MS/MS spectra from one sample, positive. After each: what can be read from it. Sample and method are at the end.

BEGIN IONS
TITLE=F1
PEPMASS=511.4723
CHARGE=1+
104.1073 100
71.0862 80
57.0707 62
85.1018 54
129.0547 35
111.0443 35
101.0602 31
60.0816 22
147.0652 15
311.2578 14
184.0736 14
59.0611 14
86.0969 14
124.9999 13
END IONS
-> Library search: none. Formula: undetermined. Fragments with one fitting formula: 129.0547 C6H9O3+, 111.0443 C6H7O2+, 104.1073 C5H14NO+, 101.0602 C5H9O2+, 86.0969 C5H12N+, 85.1018 C6H13+, 71.0862 C5H11+. Often a marker: 104.1073 (choline); isomers are possible. Observed at 5.9 min.

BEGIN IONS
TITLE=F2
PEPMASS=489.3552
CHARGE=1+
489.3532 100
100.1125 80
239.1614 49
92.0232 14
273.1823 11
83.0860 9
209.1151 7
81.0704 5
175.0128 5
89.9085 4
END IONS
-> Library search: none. Formula: undetermined. Fragments with one fitting formula: 100.1125 C6H14N+, 83.0860 C6H11+, 81.0704 C6H9+. Observed at 5.9 min.

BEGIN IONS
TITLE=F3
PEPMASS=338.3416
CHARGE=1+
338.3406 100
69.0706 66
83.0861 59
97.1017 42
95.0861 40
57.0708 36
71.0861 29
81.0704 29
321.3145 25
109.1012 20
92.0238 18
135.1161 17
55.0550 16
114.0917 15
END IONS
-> A weak lead: FA 22:1 amide, C22H43NO, [M+H]+. Estimated probability 0.56. Observed at 6.0 min.
Peak assignments: m/z 55.0550 C4H7+; m/z 57.0708 C4H9+; m/z 69.0706 C5H9+; m/z 71.0861 C5H11+; m/z 81.0704 C6H9+; m/z 83.0861 C6H11+; m/z 95.0861 C7H11+; m/z 97.1017 C7H13+; m/z 109.1012 C8H13+; m/z 114.0917 C6H12NO+; m/z 338.3406 C22H44NO+ (precursor)

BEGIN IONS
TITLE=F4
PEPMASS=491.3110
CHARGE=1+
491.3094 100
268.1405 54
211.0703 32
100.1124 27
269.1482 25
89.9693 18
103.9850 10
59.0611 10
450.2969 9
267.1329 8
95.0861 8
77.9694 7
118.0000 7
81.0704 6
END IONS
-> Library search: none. Formula: undetermined. Fragments with one fitting formula: 100.1124 C6H14N+, 95.0861 C7H11+, 81.0704 C6H9+. Observed at 5.8 min.

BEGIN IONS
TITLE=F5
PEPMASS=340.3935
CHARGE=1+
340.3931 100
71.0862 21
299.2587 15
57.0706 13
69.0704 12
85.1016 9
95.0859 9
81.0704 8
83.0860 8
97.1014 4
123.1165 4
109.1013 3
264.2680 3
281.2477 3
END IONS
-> Ion formula probably C23H50N+. This scan alone may not settle the call. Estimated probability 0.74. Observed at 6.0 min.
Peak assignments: m/z 57.0706 C4H9+; m/z 69.0704 C5H9+; m/z 71.0862 C5H11+; m/z 83.0860 C6H11+; m/z 85.1016 C6H13+; m/z 97.1014 C7H13+; m/z 340.3931 C23H50N+ (precursor)

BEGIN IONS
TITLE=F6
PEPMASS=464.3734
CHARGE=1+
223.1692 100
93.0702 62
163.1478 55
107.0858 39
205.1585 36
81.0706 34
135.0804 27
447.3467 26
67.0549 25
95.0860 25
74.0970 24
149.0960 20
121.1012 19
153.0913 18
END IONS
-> Ion formula probably C28H50NO4+. Estimated probability 0.50. Observed at 6.0 min.
Peak assignments: m/z 67.0549 C5H7+; m/z 74.0970 C4H12N+; m/z 81.0706 C6H9+; m/z 93.0702 C7H9+; m/z 95.0860 C7H11+; m/z 107.0858 C8H11+; m/z 121.1012 C9H13+; m/z 135.0804 C9H11O+; m/z 149.0960 C10H13O+; m/z 153.0913 C9H13O2+; m/z 163.1478 C12H19+; m/z 205.1585 C14H21O+; m/z 223.1692 C14H23O2+; m/z 447.3467 C28H47O4+ (NH3 lost)

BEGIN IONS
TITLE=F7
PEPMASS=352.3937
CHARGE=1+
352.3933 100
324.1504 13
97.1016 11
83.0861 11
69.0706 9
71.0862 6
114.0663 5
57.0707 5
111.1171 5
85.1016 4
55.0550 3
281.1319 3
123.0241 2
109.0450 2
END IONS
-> Ion formula probably C24H50N+. Estimated probability 0.61. Observed at 5.8 min.
Peak assignments: m/z 55.0550 C4H7+; m/z 57.0707 C4H9+; m/z 69.0706 C5H9+; m/z 71.0862 C5H11+; m/z 83.0861 C6H11+; m/z 85.1016 C6H13+; m/z 97.1016 C7H13+; m/z 111.1171 C8H15+; m/z 352.3933 C24H50N+ (precursor)

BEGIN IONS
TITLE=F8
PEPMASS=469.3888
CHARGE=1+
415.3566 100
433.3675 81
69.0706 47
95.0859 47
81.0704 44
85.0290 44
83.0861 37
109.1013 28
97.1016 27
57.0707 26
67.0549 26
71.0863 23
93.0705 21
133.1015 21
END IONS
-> Ion formula probably C28H53O5+. This scan alone may not settle the call. Estimated probability 0.71. Observed at 6.0 min.
Peak assignments: m/z 57.0707 C4H9+; m/z 67.0549 C5H7+; m/z 69.0706 C5H9+; m/z 71.0863 C5H11+; m/z 81.0704 C6H9+; m/z 83.0861 C6H11+; m/z 85.0290 C4H5O2+; m/z 93.0705 C7H9+; m/z 95.0859 C7H11+; m/z 97.1016 C7H13+; m/z 109.1013 C8H13+; m/z 133.1015 C10H13+; m/z 433.3675 C28H49O3+ (2 H2O lost)

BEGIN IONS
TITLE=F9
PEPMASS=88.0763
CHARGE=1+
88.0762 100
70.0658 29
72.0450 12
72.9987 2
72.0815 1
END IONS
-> Ion C4H10NO+, likely [M+H]+ of C4H9NO; structure open. Estimated probability 0.83. Observed at 5.9 min.
Peak assignments: m/z 70.0658 C4H8N+ (H2O lost); m/z 72.0450 C3H6NO+ (CH4 lost); m/z 88.0762 C4H10NO+ (precursor)

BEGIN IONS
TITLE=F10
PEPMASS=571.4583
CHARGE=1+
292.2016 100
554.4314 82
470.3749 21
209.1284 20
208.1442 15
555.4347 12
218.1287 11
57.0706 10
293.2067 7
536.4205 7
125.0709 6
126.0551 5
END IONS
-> Ion formula probably C34H59N4O3+. Estimated probability 0.57. Observed at 5.9 min.
Peak assignments: m/z 57.0706 C4H9+; m/z 125.0709 C6H9N2O+; m/z 126.0551 C6H8NO2+; m/z 208.1442 C11H18N3O+; m/z 209.1284 C11H17N2O2+; m/z 218.1287 C12H16N3O+; m/z 470.3749 C29H48N3O2+; m/z 554.4314 C34H56N3O3+ (NH3 lost)

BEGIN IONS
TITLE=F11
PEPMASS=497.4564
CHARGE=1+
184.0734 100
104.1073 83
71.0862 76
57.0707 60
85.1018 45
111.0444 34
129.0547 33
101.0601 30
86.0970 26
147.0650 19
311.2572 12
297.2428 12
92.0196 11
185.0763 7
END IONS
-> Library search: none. Formula: undetermined. Fragments with one fitting formula: 129.0547 C6H9O3+, 111.0444 C6H7O2+, 104.1073 C5H14NO+, 101.0601 C5H9O2+, 86.0970 C5H12N+, 85.1018 C6H13+, 71.0862 C5H11+. Often a marker: 104.1073 (choline); isomers are possible. Observed at 5.9 min.

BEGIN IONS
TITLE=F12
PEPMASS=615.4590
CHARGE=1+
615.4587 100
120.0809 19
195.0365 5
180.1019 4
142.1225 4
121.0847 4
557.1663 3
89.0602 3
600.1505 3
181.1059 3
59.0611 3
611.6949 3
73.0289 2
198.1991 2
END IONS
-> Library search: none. Formula: undetermined. Fragments with one fitting formula: 120.0809 C8H10N+, 89.0602 C4H9O2+, 73.0289 C3H5O2+, 59.0611 C2H7N2+. Often a marker: 120.0809 (phenylalanine immonium); isomers are possible. Observed at 6.0 min.

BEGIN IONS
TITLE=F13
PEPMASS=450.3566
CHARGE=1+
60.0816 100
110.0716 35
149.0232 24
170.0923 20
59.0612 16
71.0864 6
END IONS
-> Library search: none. Formula: undetermined. Fragments with one fitting formula: 170.0923 C7H12N3O2+, 110.0716 C5H8N3+. Often a marker: 110.0716 (histidine immonium); isomers are possible. Observed at 6.0 min.

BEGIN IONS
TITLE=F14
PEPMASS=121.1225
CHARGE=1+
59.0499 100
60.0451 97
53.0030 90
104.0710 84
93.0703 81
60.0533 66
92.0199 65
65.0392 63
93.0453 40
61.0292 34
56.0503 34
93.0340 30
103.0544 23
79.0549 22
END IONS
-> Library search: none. Formula: undetermined. Observed at 5.8 min.

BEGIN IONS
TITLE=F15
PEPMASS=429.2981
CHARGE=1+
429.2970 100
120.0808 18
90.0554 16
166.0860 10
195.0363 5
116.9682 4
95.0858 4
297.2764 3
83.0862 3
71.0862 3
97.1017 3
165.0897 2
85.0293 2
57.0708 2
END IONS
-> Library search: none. Formula: undetermined. Fragments with one fitting formula: 120.0808 C8H10N+, 97.1017 C7H13+, 95.0858 C7H11+, 90.0554 C3H8NO2+, 83.0862 C6H11+, 71.0862 C5H11+. Often a marker: 120.0808 (phenylalanine immonium); isomers are possible. Observed at 5.9 min.

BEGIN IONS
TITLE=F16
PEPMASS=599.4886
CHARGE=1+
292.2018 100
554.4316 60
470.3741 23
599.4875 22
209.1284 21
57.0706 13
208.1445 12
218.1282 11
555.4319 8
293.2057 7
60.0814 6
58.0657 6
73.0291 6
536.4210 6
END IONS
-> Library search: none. Formula: undetermined. Losses from the precursor: C2H7N to 554.4316. Fragments with one fitting formula: 73.0291 C3H5O2+, 60.0814 C3H10N+, 58.0657 C3H8N+, 57.0706 C4H9+. Observed at 5.9 min.

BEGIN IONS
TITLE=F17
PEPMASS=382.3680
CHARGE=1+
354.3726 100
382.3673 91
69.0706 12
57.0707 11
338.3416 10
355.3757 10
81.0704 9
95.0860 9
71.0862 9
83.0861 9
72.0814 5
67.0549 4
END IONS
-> Composition C24H48NO2+; not identified further. Observed at 5.9 min.

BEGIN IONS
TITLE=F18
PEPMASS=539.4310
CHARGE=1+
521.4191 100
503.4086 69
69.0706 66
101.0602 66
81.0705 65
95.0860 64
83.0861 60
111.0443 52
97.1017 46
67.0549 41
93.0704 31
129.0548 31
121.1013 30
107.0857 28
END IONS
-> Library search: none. Formula: undetermined. Fragments with one fitting formula: 129.0548 C6H9O3+, 121.1013 C9H13+, 111.0443 C6H7O2+, 107.0857 C8H11+, 101.0602 C5H9O2+, 97.1017 C7H13+, 95.0860 C7H11+, 93.0704 C7H9+, 83.0861 C6H11+, 81.0705 C6H9+, 69.0706 C5H9+, 67.0549 C5H7+. Observed at 5.9 min.

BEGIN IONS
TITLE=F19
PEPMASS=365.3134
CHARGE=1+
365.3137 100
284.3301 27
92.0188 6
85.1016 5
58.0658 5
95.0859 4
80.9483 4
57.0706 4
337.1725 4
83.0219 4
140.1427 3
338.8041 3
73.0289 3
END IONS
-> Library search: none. Formula: undetermined. Fragments with one fitting formula: 95.0859 C7H11+, 85.1016 C6H13+, 73.0289 C3H5O2+, 58.0658 C3H8N+, 57.0706 C4H9+. Observed at 5.9 min.

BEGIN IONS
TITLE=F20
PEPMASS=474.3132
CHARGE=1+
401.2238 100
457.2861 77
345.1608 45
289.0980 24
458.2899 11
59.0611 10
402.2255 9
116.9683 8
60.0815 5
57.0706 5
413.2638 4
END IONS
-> Ion formula probably C28H45NO3P+. This scan alone may not settle the call. Observed at 6.0 min.

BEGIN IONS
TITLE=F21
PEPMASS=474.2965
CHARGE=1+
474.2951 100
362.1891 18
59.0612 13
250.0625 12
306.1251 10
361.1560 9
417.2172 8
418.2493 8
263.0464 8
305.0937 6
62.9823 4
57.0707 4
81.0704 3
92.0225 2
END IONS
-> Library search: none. Formula: undetermined. Fragments with one fitting formula: 81.0704 C6H9+. Observed at 5.8 min.

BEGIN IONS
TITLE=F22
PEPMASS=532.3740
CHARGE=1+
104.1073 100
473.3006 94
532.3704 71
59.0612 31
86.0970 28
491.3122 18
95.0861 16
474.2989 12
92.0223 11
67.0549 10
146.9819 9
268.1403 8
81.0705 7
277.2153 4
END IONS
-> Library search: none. Formula: undetermined. Fragments with one fitting formula: 104.1073 C5H14NO+, 95.0861 C7H11+, 86.0970 C5H12N+, 81.0705 C6H9+, 67.0549 C5H7+. Often a marker: 104.1073 (choline), 86.0970 (leucine or isoleucine immonium); isomers are possible. Observed at 5.8 min.

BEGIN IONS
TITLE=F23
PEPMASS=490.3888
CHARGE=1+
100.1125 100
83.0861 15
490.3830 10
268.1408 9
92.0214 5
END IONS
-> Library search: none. Tentative formulas, best first: C30H52NO4+ (44% of fragment height). Top candidate: [M+H]+ of C30H51NO4. Assuming C30H52NO4+: peaks explained: 100.1125 C6H14N+, 83.0861 C6H11+. Observed at 5.9 min.

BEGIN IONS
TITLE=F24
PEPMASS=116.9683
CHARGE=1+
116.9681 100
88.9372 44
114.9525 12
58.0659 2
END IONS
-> Likely inorganic or metal-containing ion. Estimated probability 0.80. Observed at 5.9 min.

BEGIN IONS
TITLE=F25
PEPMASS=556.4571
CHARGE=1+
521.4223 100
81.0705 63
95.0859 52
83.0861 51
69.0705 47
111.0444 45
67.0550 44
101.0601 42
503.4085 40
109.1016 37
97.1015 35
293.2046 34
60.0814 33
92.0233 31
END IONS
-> Ion formula probably C32H62NO6+. The call may need more than this one scan. Estimated probability 0.75. Observed at 5.9 min.
Ranked candidates for C32H61NO6 [M+H]+: 10% CC(C)CCCCCCCCCC(O)CC(=O)OC(CCCCCCCCCC(C)C)CC(=O)NCC(=O)O (in silico); 90% not listed
Peak assignments: m/z 60.0814 C3H10N+; m/z 67.0550 C5H7+; m/z 69.0705 C5H9+; m/z 81.0705 C6H9+; m/z 83.0861 C6H11+; m/z 95.0859 C7H11+; m/z 97.1015 C7H13+; m/z 101.0601 C5H9O2+; m/z 109.1016 C8H13+; m/z 111.0444 C6H7O2+; m/z 521.4223 C32H57O5+ (H2O + NH3 lost)

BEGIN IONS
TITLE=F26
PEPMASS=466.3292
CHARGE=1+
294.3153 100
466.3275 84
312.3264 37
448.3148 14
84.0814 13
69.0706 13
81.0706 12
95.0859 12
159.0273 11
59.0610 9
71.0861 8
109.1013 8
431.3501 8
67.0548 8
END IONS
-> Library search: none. Formula: undetermined. Fragments with one fitting formula: 109.1013 C8H13+, 95.0859 C7H11+, 84.0814 C5H10N+, 81.0706 C6H9+, 71.0861 C5H11+, 67.0548 C5H7+, 59.0610 C2H7N2+. Observed at 5.8 min.

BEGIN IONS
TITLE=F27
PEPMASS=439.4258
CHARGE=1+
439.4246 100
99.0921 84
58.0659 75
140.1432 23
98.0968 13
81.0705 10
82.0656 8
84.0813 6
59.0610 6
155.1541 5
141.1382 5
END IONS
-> Ion formula probably C27H55N2O2+. Estimated probability 0.67. Observed at 5.9 min.
Peak assignments: m/z 58.0659 C3H8N+; m/z 59.0610 C2H7N2+; m/z 81.0705 C6H9+; m/z 82.0656 C5H8N+; m/z 84.0813 C5H10N+; m/z 98.0968 C6H12N+; m/z 99.0921 C5H11N2+; m/z 140.1432 C9H18N+; m/z 141.1382 C8H17N2+; m/z 155.1541 C9H19N2+; m/z 439.4246 C27H55N2O2+ (precursor)

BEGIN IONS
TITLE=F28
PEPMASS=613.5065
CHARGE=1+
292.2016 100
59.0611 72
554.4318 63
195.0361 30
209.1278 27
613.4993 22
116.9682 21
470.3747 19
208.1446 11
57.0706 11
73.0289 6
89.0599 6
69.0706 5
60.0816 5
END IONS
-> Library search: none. Formula: undetermined. Fragments with one fitting formula: 89.0599 C4H9O2+, 73.0289 C3H5O2+, 69.0706 C5H9+. Observed at 5.9 min.

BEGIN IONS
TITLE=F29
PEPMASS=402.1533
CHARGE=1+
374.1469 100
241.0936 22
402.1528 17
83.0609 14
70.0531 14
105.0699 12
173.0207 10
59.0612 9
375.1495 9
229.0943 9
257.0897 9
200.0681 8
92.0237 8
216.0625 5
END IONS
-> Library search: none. Formula: undetermined. Fragments with one fitting formula: 105.0699 C8H9+, 83.0609 C4H7N2+. Observed at 6.0 min.

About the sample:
Species: Homo sapiens
Acquired on: Q-Exactive MS
Study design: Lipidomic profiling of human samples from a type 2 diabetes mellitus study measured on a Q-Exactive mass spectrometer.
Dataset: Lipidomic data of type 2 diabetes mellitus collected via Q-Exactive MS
Keywords: metabolomics
